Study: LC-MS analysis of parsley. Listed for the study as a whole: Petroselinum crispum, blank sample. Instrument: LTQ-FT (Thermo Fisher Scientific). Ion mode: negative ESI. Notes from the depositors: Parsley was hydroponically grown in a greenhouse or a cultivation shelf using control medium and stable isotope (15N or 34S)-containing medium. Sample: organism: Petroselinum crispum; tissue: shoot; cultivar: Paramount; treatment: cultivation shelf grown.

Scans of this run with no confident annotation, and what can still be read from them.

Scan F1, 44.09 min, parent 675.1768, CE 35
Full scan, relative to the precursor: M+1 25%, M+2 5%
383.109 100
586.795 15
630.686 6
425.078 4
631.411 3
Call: Ranked ion formulas (unconfirmed): C39H32O9P- 0.27.

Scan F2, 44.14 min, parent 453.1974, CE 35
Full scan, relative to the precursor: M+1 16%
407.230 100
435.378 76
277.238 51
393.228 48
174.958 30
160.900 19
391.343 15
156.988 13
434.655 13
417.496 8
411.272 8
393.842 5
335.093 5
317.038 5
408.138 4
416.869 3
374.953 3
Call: Ion formula probably C19H33O12-. A better scan would help confirm this. Some main peaks are unassigned, so the spectrum may be mixed.

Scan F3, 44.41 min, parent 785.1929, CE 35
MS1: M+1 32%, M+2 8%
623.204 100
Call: Ion formula C37H37O19-; adduct and structure open. A better scan would help confirm this.

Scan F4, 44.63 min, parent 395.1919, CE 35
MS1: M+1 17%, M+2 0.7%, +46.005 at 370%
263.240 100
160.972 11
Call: Ion formula probably C17H31O10-. A better scan would help confirm this. Some main peaks are unassigned, so the spectrum may be mixed.

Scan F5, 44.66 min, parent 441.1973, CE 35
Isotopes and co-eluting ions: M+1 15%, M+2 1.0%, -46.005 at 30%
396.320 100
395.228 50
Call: Ion formula probably C18H33O12-. This ion alone may not settle the call. Some main peaks are unassigned, so the spectrum may be mixed.

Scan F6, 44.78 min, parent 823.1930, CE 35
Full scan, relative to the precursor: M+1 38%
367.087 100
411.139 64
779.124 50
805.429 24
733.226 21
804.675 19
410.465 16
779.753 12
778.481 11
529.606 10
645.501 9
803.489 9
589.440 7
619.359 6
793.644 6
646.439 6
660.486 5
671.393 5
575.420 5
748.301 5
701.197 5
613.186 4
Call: Ion formula probably C36H39O22-. Confidence 0.54.
Peaks:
  367.087 = C13H19O12-
  411.139 = C30H19O2-

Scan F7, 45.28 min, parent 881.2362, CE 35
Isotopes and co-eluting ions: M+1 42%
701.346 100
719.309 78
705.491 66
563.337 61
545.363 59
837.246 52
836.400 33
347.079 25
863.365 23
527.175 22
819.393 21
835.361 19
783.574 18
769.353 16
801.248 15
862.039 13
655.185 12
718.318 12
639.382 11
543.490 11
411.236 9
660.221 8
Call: Ion formula probably C39H45O23-. Some main peaks are unassigned, so the spectrum may be mixed.

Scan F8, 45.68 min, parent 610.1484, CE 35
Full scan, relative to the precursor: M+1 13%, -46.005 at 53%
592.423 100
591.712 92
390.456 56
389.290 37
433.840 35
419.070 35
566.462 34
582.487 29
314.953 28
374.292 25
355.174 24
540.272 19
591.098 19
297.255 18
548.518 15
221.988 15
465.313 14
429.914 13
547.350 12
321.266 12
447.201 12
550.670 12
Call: Ion formula probably C27H29O16-. What was isolated is the M+1 isotope of that ion.

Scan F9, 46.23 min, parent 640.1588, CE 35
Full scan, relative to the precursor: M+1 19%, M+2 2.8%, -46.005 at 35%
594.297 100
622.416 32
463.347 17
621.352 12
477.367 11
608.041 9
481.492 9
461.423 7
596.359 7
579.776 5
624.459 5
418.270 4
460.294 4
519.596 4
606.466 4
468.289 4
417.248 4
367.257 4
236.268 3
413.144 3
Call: Ion formula probably C28H31O17-. What was isolated is the M+1 isotope of that ion.

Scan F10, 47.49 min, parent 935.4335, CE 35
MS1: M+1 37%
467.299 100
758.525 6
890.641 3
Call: Ion formula C40H71O24-; adduct and structure open. This ion alone may not settle the call.

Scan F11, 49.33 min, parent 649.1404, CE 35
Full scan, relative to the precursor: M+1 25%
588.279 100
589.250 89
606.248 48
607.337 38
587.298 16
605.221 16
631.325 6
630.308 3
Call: Ion formula probably C29H29O17-. A better scan would help confirm this. Some main peaks are unassigned, so the spectrum may be mixed.

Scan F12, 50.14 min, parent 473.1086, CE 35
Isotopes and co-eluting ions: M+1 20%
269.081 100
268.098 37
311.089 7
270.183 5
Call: Ion C23H21O11-, likely [M-H]- of C23H22O11; structure open. A better scan would help confirm this. Confidence 0.92.
Peaks:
  269.081 = C16H13O4-

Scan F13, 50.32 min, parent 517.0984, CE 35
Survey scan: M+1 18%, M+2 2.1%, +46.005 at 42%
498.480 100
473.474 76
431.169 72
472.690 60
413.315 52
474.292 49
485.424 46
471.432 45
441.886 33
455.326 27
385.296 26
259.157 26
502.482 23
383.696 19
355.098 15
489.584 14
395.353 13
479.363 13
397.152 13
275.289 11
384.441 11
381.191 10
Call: Ion formula probably C24H21O13-. A better scan would help confirm this. Some main peaks are unassigned, so the spectrum may be mixed.

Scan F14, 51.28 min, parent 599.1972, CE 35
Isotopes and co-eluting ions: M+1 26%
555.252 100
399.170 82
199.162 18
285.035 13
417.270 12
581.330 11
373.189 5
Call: Ion formula probably C27H35O15-. A better scan would help confirm this. Some main peaks are unassigned, so the spectrum may be mixed.

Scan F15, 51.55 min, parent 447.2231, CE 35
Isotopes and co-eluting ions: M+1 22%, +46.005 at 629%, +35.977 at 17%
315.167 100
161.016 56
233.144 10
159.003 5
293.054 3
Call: Ion C21H35O10-, likely [M-H]- of C21H36O10; structure open. A better scan would help confirm this. Confidence 0.91.
Peaks:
  315.167 = C12H27O9-
Ranked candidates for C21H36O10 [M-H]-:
  CC1(C)C2CCC1(C)C(OC1OC(COC3OCC(O)(CO)C3O)C(O)C(O)C1O)C2 5%
  CC1(C)C2CCC(COC3OC(COC4OCC(O)(CO)C4O)C(O)C(O)C3O)C1C2 5%
  Linalyl beta-vicianoside, C=CC(C)(CCC=C(C)C)OC1OC(COC2OCC(O)C(O)C2O)C(O)C(O)C1O 3%
  none of these 87%

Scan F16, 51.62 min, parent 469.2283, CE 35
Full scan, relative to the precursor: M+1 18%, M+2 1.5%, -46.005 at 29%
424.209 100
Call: Ion formula C20H37O12-; adduct and structure open. This ion alone may not settle the call. Some main peaks are unassigned, so the spectrum may be mixed.

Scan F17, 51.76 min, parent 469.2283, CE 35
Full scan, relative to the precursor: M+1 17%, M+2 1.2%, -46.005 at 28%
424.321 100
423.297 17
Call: Ion formula probably C20H37O12-. This ion alone may not settle the call. Some main peaks are unassigned, so the spectrum may be mixed.

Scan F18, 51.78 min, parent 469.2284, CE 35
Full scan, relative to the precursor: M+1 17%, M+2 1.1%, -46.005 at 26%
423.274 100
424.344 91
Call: Ion formula probably C20H37O12-. This ion alone may not settle the call. Some main peaks are unassigned, so the spectrum may be mixed.

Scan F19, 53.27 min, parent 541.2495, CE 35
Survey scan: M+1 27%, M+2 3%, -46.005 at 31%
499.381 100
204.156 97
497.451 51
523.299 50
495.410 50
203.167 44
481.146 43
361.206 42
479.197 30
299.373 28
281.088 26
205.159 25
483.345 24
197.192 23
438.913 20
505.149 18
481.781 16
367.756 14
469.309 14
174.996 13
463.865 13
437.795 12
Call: Ion formula probably C23H41O14-. A better scan would help confirm this. Some main peaks are unassigned, so the spectrum may be mixed.

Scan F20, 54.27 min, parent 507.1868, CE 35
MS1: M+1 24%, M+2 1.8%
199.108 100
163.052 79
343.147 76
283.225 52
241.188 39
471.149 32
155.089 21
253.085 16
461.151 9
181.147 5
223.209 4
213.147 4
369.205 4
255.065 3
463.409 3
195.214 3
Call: Ion formula C25H31O11-; adduct and structure open. A better scan would help confirm this. Some main peaks are unassigned, so the spectrum may be mixed.

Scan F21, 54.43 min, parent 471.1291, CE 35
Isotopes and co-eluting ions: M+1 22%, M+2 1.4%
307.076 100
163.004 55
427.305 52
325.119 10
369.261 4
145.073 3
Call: Tentatively O=C(C=Cc1ccc(O)cc1)OCC1OC(OC(=O)C=Cc2ccc(O)cc2)C(O)C(O)C1O or a related isomer (C24H24O10, [M-H]-). A better scan would help confirm this. Confidence 0.59.

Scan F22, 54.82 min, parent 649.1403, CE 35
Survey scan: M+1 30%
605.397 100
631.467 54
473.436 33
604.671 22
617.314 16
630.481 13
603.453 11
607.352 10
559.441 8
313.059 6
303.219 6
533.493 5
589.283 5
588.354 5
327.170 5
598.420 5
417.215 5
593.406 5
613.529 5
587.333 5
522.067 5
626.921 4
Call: Ion formula probably C29H29O17-. Some main peaks are unassigned, so the spectrum may be mixed.
